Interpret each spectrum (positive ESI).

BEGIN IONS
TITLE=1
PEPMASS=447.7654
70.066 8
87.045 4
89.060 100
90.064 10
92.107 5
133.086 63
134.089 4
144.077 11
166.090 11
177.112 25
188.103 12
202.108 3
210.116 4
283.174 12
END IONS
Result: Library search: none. No confident formula. By mass alone: 144.077 C5H10N3O2+, 89.060 C4H9O2+, 70.066 C4H8N+. RT = 489 s

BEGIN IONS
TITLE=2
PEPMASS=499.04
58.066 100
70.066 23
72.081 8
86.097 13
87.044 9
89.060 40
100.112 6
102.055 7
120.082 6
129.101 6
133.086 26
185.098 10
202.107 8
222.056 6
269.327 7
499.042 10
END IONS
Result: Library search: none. No confident formula. By mass alone: 102.055 C4H8NO2+, 100.112 C6H14N+, 89.060 C4H9O2+, 87.044 C4H7O2+, 86.097 C5H12N+, 72.081 C4H10N+, 70.066 C4H8N+, 58.066 C3H8N+. RT = 483 s

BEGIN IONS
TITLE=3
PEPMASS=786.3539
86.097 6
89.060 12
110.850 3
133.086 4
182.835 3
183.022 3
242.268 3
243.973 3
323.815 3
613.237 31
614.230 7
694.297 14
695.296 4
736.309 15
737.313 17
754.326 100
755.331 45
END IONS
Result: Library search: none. No confident formula. By mass alone: 89.060 C4H9O2+, 86.097 C5H12N+. RT = 485 s

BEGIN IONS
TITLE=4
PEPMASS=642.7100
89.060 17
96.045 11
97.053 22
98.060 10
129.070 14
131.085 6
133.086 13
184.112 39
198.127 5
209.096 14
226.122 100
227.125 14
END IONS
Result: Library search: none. No confident formula. By mass alone: 129.070 C10H9+, 98.060 C5H8NO+, 96.045 C5H6NO+, 89.060 C4H9O2+. RT = 487 s

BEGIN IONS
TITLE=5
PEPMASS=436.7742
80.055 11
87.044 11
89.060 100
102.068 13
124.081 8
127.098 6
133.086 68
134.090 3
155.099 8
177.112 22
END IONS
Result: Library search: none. No confident formula. By mass alone: 127.098 C5H11N4+, 89.060 C4H9O2+, 87.044 C4H7O2+. RT = 489 s

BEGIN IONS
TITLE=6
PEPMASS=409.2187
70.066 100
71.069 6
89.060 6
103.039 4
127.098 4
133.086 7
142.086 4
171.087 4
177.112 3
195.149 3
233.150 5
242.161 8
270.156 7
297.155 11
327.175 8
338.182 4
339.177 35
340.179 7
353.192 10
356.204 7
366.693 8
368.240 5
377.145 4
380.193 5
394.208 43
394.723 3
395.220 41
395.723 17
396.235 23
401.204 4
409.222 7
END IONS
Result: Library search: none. No confident formula. By mass alone: 89.060 C4H9O2+, 70.066 C4H8N+. RT = 485 s

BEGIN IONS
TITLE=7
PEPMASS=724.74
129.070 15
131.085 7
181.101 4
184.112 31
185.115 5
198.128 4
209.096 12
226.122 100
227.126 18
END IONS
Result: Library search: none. No confident formula. By mass alone: 131.085 C10H11+, 129.070 C10H9+. RT = 484 s

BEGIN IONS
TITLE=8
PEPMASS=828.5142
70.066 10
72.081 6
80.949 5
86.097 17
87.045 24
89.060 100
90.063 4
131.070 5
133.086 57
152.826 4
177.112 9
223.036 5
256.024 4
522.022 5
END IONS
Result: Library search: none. No confident formula. By mass alone: 89.060 C4H9O2+, 87.045 C4H7O2+, 86.097 C5H12N+, 72.081 C4H10N+, 70.066 C4H8N+. RT = 486 s

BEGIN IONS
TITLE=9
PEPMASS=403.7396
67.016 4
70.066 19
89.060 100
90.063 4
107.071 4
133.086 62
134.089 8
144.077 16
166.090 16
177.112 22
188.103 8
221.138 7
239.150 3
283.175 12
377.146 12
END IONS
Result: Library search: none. No confident formula. By mass alone: 144.077 C5H10N3O2+, 89.060 C4H9O2+, 70.066 C4H8N+. RT = 483 s

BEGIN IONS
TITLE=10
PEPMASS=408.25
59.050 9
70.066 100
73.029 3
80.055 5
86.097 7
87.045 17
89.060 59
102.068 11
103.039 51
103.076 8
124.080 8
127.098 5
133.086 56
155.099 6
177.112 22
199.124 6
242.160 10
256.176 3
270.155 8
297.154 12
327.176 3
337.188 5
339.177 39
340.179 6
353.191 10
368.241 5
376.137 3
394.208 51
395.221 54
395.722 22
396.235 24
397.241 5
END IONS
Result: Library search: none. No confident formula. By mass alone: 103.076 C5H11O2+, 103.039 C4H7O3+, 89.060 C4H9O2+, 87.045 C4H7O2+, 86.097 C5H12N+, 70.066 C4H8N+, 59.050 C3H7O+. RT = 491 s

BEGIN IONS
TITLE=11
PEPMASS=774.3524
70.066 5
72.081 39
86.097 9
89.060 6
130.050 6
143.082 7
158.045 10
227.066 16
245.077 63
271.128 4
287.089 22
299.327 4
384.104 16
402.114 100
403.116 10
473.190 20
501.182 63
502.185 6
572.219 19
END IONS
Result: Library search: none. No confident formula. By mass alone: 143.082 C6H11N2O2+, 130.050 C5H8NO3+, 89.060 C4H9O2+, 86.097 C5H12N+, 72.081 C4H10N+. RT = 482 s

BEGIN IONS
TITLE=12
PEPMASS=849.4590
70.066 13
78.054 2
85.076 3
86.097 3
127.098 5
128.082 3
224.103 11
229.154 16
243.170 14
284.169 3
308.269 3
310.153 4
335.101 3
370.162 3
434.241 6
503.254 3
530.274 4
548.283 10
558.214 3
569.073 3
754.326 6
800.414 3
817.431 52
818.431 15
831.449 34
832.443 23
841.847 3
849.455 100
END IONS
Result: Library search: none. No confident formula. By mass alone: 128.082 C5H10N3O+, 127.098 C5H11N4+, 86.097 C5H12N+, 85.076 C4H9N2+, 70.066 C4H8N+. RT = 484 s

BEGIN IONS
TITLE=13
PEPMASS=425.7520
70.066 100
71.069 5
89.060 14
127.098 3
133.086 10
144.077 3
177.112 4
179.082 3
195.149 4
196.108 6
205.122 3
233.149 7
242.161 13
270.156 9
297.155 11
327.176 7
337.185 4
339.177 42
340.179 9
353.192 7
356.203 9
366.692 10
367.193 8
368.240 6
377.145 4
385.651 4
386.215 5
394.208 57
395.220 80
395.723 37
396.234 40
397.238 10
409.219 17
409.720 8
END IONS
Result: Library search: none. No confident formula. By mass alone: 89.060 C4H9O2+, 70.066 C4H8N+. RT = 487 s

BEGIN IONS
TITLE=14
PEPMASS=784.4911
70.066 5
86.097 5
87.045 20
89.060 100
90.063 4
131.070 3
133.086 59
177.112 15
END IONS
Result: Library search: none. No confident formula. By mass alone: 89.060 C4H9O2+, 87.045 C4H7O2+. RT = 481 s

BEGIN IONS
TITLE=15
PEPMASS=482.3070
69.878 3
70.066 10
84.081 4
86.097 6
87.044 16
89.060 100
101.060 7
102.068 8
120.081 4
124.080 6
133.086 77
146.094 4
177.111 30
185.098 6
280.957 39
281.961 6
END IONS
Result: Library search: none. No confident formula. By mass alone: 101.060 C5H9O2+, 89.060 C4H9O2+, 87.044 C4H7O2+, 86.097 C5H12N+, 70.066 C4H8N+. RT = 483 s

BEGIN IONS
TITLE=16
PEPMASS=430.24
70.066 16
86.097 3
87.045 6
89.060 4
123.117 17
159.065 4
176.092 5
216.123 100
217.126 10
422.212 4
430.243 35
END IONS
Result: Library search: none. No confident formula. By mass alone: 123.117 C9H15+, 87.045 C4H7O2+, 70.066 C4H8N+. RT = 481 s

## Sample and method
Source: Theonella swinhoei
Acquired on: Q Exactive
Preparation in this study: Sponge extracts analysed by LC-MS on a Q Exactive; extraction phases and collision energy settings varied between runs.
Title: Theonella swinhoei (white chemotype)
Accession: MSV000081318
